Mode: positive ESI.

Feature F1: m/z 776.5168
69.0703 26 C5H9+
89.0599 15 C4H9O2+
97.1013 28 C7H13+
125.0965 48 C8H13O+
153.0914 17 C9H13O2+
171.1018 27 C9H15O3+
189.1128 46 C9H17O4+
229.1438 100 C12H21O4+
257.1751 47 C14H25O4+
343.2478 17 C19H35O5+
C40H74NO13+; most likely C40H70O13 as [M+NH4]+. No structure assigned. RT = 6.3 min

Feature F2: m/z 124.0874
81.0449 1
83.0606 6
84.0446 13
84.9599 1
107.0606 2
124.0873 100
Tentative composition C6H10N3+. RT = 6.3 min

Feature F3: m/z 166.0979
83.0606 10 C4H7N2+
84.9599 40
107.0607 9 C6H7N2+
120.0812 17
124.0874 100 C6H10N3+
125.0714 13 C6H9N2O+
125.0825 12
125.1078 10
148.0873 19 C8H10N3+
166.0979 42 C8H12N3O+ precursor
C8H12N3O+; most likely C8H11N3O as [M+H]+. No structure assigned. RT = 6.4 min.
Ranked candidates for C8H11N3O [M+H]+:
  N-(2,4-diaminophenyl)acetamide, CC(=O)Nc1ccc(N)cc1N: 0.08
  CC(=O)Nc1cnc(C)nc1C (in silico): 0.05
  N-(2,5-dimethylpyrimidin-4-yl)acetamide, CC(=O)Nc1nc(C)ncc1C (in silico): 0.03
  not listed: 0.84

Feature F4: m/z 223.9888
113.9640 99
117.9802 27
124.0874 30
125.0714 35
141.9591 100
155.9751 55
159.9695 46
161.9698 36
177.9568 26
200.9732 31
Reads as inorganic or metal-containing ion. RT = 6.4 min

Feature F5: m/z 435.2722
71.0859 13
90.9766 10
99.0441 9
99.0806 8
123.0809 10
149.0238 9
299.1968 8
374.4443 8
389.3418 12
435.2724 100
The ion is C23H40NaO6+. This ion alone may not settle the call. RT = 6.4 min

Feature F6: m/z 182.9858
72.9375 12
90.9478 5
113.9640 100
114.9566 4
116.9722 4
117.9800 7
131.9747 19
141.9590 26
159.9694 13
Reads as inorganic or metal-containing ion. RT = 6.4 min

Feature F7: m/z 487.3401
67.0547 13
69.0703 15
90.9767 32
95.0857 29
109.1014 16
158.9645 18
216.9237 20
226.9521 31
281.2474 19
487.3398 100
Tentative composition C25H52KO6+. This ion alone may not settle the call. RT = 6.5 min

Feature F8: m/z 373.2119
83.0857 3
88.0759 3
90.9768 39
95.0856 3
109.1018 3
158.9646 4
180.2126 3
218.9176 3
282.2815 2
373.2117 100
Small ions: 109.1018 C8H13+, 95.0856 C7H11+, 88.0759 C4H10NO+, 83.0857 C6H11+. RT = 6.5 min

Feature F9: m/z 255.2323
57.0704 47 C4H9+
69.0703 43 C5H9+
71.0859 33 C5H11+
81.0701 27 C6H9+
83.0857 47 C6H11+
95.0857 37 C7H11+
97.1013 35 C7H13+
135.1171 27 C10H15+
167.0858 100
219.2108 30 C16H27+
The ion is C16H31O2+. RT = 6.5 min

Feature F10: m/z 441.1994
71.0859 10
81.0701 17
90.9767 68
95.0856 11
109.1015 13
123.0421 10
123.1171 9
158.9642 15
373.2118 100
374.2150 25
Small ions: 123.1171 C9H15+, 109.1015 C8H13+, 95.0856 C7H11+, 81.0701 C6H9+, 71.0859 C5H11+. RT = 6.5 min

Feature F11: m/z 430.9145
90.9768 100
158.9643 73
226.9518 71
Likely salt cluster ion: C6H6O12Na7+. RT = 6.5 min

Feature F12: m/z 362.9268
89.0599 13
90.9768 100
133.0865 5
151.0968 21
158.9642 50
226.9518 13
Likely salt cluster ion: C5H5O10Na6+. RT = 6.5 min

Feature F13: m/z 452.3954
81.0702 7 C6H9+
89.0599 100
95.0857 5 C7H11+
133.0864 69
151.0968 5 C6H15O4+
177.1127 11
195.1236 8 C8H19O5+
239.1492 76 C10H23O6+
240.1527 8
417.3725 16
[M+NH4]+ of C24H50O6; probably CCCCCCCCCCCCCCOCCOCCOCCOCCOCCO or a near isomer. Likely class: Organooxygen compounds. RT = 6.6 min.
Ranked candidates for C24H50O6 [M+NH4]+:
  CCCCCCCCCCCCCCOCCOCCOCCOCCOCCO: 0.72
  not listed: 0.28

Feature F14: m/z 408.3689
89.0599 97
107.0705 8 C4H11O3+
133.0864 51
151.0968 9 C6H15O4+
177.1126 8
195.1234 100 C8H19O5+
196.1269 9
[M+NH4]+ of C22H46O5; a weak lead is 2-[2-[2-(2-tetradecoxyethoxy)ethoxy]ethoxy]ethanol, CCCCCCCCCCCCCCOCCOCCOCCOCCO or something close to it. Likely class: Organooxygen compounds. RT = 6.6 min.
Ranked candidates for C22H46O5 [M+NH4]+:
  2-[2-[2-(2-tetradecoxyethoxy)ethoxy]ethoxy]ethanol, CCCCCCCCCCCCCCOCCOCCOCCOCCO: 0.64
  not listed: 0.36

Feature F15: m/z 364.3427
89.0598 84
90.0631 4
90.9768 6
107.0706 4 C4H11O3+
133.0864 11
151.0968 100 C6H15O4+
152.1002 7
[M+NH4]+ of C20H42O4; a weak lead is 2-[2-(2-tetradecoxyethoxy)ethoxy]ethanol, CCCCCCCCCCCCCCOCCOCCOCCO or something close to it. Likely class: Organooxygen compounds. RT = 6.6 min.
Ranked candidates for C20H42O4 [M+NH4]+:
  2-[2-(2-tetradecoxyethoxy)ethoxy]ethanol, CCCCCCCCCCCCCCOCCOCCOCCO: 0.52
  2-[2-(2-tetradecan-2-yloxyethoxy)ethoxy]ethanol, CCCCCCCCCCCCC(C)OCCOCCOCCO: 0.05
  not listed: 0.43

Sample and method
Organism or sample type: Homo sapiens
MS platform: Q Exactive
Study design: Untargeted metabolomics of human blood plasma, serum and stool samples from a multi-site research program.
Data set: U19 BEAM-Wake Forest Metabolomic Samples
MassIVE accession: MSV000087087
